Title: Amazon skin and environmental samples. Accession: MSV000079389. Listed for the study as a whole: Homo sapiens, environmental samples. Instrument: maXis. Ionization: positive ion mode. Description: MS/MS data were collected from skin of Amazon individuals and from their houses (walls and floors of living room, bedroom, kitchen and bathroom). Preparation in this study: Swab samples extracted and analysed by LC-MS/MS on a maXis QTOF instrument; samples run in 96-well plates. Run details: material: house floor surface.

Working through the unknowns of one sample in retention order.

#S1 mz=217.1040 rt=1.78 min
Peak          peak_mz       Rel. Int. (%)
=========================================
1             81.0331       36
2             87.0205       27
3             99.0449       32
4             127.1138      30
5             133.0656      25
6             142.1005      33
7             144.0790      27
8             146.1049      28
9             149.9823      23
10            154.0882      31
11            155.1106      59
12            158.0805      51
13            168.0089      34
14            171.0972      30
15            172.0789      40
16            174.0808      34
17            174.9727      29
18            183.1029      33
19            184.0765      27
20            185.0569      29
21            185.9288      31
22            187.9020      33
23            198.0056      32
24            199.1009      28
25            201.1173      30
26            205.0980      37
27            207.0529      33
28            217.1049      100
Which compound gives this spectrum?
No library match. No confident formula. Precursor loses CH2O2 to 171.0972.

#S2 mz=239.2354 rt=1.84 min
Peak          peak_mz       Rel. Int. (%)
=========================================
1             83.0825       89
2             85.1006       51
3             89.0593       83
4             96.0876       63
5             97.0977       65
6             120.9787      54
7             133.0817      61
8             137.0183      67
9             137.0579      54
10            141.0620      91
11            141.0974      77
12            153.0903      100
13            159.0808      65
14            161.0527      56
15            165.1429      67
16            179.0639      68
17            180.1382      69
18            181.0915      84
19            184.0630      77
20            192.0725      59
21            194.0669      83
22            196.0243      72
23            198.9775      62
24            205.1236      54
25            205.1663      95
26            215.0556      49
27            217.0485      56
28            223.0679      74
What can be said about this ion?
Tentative composition C16H31O+. A better scan would help confirm this. Much of the strong signal is not assigned to this ion.

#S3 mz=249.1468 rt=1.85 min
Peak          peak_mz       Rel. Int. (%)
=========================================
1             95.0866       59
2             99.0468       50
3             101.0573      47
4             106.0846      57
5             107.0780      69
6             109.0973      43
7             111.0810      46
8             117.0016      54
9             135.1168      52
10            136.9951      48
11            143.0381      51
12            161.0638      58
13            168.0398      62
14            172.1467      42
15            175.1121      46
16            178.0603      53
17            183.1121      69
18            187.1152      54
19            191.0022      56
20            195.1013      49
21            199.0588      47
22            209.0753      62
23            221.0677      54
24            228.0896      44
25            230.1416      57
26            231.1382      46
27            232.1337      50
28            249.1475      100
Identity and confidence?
Tentative composition C13H22NaO3+. This ion alone may not settle the call. Much of the strong signal is not assigned to this ion.

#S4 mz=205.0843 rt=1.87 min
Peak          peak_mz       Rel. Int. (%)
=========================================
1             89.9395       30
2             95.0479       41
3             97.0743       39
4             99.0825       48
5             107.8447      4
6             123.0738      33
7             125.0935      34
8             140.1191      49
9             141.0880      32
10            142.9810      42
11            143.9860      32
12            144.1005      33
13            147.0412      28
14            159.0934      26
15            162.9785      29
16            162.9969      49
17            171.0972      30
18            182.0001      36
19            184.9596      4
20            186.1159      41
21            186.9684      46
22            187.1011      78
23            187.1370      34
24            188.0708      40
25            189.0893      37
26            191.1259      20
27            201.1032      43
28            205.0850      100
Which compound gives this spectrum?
Tentative composition C10H14NaO3+. A better scan would help confirm this. Much of the strong signal is not assigned to this ion.

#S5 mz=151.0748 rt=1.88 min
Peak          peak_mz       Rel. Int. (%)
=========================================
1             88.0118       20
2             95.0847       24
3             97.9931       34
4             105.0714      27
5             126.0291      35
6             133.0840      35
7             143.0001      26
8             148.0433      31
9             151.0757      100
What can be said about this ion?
Tentative composition C9H11O2+. A better scan would help confirm this.

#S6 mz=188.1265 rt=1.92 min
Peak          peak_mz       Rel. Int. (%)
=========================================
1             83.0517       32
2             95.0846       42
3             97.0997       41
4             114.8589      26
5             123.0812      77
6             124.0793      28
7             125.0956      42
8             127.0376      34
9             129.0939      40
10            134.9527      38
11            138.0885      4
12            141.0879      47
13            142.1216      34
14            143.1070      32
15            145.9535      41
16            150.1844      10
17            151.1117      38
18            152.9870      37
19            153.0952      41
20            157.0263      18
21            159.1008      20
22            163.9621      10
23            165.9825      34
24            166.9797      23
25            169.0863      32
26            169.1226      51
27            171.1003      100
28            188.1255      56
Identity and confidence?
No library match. No confident formula. Precursor loses NH3 to 171.1003, CH2O2 to 142.1216. By mass alone: 143.1070 C8H15O2+.

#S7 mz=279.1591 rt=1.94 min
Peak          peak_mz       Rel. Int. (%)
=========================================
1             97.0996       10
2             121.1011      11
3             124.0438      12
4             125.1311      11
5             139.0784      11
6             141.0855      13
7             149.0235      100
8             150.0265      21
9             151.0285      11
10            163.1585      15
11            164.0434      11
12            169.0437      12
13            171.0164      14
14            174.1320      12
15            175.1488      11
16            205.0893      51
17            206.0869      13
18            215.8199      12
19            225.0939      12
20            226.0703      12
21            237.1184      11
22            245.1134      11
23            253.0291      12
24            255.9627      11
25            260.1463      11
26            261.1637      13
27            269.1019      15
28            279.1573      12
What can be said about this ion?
Tentatively Dibutyl phthalate, CCCCOC(=O)c1ccccc1C(=O)OCCCC or a related isomer (C16H22O4, [M+H]+). Much of the strong signal is not assigned to this ion.

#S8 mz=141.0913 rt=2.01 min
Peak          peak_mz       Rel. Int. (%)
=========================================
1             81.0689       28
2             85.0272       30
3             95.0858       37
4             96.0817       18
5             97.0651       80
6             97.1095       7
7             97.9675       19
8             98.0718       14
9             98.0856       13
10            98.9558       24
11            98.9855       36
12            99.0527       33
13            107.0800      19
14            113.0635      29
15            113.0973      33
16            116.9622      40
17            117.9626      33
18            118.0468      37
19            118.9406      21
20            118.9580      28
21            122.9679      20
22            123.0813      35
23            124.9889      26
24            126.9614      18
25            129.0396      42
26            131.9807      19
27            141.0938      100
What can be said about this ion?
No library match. No confident formula. Precursor loses H2O to 123.0813, CO to 113.0973, CH2O2 to 95.0858, C2H4O2 to 81.0689. By mass alone: 123.0813 C8H11O+, 97.0651 C6H9O+, 96.0817 C6H10N+, 95.0858 C7H11+.

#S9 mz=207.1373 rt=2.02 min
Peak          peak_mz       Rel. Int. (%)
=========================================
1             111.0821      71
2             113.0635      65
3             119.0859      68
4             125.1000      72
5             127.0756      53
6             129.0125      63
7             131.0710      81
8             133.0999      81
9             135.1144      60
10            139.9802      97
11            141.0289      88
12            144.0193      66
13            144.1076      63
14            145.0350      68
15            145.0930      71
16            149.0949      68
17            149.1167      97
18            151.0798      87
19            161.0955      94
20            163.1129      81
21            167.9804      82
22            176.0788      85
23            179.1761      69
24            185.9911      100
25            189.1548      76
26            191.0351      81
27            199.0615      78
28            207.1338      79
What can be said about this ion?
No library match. No confident formula. Precursor loses C2H6O to 161.0955. By mass alone: 127.0756 C7H11O2+, 119.0859 C9H11+.

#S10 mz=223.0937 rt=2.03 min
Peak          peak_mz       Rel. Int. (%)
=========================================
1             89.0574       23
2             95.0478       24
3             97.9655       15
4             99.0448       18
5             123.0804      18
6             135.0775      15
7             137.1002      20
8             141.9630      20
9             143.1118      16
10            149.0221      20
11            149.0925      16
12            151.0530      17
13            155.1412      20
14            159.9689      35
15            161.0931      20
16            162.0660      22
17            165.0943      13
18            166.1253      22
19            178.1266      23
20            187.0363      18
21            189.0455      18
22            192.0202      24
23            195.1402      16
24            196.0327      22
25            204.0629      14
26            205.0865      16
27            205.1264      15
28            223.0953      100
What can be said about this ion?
Tentative composition C10H16NaO4+. A better scan would help confirm this.

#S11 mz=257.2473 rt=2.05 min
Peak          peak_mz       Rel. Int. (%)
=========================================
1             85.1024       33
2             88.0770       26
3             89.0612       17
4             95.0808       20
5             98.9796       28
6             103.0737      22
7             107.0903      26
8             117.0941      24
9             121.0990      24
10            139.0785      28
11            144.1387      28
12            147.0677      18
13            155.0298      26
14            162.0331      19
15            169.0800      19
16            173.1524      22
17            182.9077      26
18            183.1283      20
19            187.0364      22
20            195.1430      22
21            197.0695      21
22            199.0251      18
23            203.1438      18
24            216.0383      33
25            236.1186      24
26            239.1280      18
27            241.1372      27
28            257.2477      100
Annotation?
Tentative composition C16H33O2+. Much of the strong signal is not assigned to this ion.

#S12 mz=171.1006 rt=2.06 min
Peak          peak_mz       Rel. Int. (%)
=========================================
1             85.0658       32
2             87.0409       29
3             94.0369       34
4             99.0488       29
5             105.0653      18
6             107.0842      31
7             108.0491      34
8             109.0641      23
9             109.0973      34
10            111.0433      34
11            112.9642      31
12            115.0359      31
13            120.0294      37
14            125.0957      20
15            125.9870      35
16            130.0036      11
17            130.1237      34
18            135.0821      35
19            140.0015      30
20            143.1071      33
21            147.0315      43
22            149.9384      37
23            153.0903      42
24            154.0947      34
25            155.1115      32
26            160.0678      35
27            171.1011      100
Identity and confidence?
Tentative composition C9H15O3+. A better scan would help confirm this. Much of the strong signal is not assigned to this ion.

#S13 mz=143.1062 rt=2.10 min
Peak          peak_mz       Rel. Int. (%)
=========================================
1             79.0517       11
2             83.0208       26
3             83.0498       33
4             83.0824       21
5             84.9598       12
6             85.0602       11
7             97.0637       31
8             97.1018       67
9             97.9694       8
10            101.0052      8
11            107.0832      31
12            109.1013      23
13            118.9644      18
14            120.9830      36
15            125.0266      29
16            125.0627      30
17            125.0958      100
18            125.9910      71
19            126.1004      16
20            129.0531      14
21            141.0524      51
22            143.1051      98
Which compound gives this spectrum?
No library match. No confident formula. Precursor loses H2O to 125.0958, C2H6O to 97.0637. By mass alone: 109.1013 C8H13+, 97.1018 C7H13+, 83.0498 C5H7O+.

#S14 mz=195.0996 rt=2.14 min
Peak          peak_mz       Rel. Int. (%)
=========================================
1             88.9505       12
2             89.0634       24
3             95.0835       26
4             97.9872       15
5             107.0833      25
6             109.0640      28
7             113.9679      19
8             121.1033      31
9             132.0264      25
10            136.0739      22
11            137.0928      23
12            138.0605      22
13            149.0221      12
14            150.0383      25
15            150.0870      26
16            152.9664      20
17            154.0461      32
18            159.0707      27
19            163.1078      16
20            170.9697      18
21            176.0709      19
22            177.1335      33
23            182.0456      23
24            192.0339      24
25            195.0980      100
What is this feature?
Tentative composition C9H16NaO3+. A better scan would help confirm this. Much of the strong signal is not assigned to this ion.

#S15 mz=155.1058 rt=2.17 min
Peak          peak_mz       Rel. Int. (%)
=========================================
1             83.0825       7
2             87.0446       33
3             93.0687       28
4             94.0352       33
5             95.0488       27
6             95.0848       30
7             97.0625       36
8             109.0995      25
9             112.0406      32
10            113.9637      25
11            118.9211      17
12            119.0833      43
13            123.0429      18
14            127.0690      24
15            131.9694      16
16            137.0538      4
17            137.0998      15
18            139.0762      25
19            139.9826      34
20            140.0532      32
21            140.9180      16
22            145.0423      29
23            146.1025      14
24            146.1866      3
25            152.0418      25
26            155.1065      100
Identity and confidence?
Ion formula C9H15O2+; adduct and structure open. A better scan would help confirm this.

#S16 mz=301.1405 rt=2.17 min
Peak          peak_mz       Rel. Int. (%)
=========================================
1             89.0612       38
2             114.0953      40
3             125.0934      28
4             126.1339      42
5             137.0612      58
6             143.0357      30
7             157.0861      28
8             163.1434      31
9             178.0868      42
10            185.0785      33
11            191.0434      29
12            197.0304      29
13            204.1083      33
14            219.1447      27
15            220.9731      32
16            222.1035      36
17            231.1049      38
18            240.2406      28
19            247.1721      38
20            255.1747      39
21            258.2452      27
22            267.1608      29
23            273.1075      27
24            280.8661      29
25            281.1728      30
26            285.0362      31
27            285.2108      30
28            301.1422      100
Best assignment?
Tentative composition C16H22NaO4+. A better scan would help confirm this. Much of the strong signal is not assigned to this ion.

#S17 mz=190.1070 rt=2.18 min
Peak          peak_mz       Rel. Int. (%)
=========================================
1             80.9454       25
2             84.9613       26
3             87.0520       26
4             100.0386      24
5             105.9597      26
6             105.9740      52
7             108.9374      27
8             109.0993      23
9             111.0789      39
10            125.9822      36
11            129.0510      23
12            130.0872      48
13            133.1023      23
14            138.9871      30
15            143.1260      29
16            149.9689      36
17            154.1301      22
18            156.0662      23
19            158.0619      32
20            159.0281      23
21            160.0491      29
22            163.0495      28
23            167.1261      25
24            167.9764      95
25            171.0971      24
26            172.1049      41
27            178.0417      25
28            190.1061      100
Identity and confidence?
Tentative composition C8H16NO4+. A better scan would help confirm this. Much of the strong signal is not assigned to this ion.

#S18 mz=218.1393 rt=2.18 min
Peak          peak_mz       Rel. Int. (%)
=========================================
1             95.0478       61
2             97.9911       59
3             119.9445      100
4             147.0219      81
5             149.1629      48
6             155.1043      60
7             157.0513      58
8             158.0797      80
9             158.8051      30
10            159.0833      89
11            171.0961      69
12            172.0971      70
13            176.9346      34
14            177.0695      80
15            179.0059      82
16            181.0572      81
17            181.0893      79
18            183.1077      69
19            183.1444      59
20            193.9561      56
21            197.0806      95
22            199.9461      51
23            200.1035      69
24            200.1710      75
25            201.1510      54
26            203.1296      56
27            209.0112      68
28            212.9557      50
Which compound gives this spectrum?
Tentative composition C10H20NO4+. Much of the strong signal is not assigned to this ion.

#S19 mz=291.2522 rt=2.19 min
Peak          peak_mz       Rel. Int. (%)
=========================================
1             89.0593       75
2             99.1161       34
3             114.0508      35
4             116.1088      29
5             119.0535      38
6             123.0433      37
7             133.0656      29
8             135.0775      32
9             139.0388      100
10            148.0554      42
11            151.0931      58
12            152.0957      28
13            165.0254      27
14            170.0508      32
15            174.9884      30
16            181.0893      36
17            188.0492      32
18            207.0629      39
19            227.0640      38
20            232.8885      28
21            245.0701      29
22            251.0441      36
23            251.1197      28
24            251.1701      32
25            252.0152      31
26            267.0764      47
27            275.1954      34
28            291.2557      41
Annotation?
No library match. No confident formula. By mass alone: 99.1161 C7H15+, 89.0593 C4H9O2+. Commonly read as 89.0593 (polyethylene glycol unit), though other structures fit.
